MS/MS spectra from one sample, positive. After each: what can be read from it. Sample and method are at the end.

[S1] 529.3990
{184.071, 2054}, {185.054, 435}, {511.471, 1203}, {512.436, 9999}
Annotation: Ion formula probably C32H53N2O4+. This scan alone may not settle the call. Some main peaks are unassigned, so the spectrum may be mixed. Elutes at 7.9 min.

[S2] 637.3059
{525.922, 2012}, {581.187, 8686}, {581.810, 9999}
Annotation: Ion formula probably C33H51O8P2+. This ion alone may not settle the call. Some main peaks are unassigned, so the spectrum may be mixed. Elutes at 7.9 min.

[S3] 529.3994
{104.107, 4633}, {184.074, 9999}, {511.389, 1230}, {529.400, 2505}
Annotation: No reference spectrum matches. Candidate ion formulas, none certain: C32H53N2O4+ 0.83; C25H58N2O7P+ 0.15. The first would be C32H52N2O4 as [M+H]+. Under C32H53N2O4+: fragment formulas: 511.389 C32H51N2O3+, 104.107 C5H14NO+. Losses from the precursor: H2O to 511.389. Elutes at 7.9 min.

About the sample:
Mass spectrometer: LTQ Velos ETD
Run type: pooled QC
Method: LC-MS/MS lipidomics positive mode
Project: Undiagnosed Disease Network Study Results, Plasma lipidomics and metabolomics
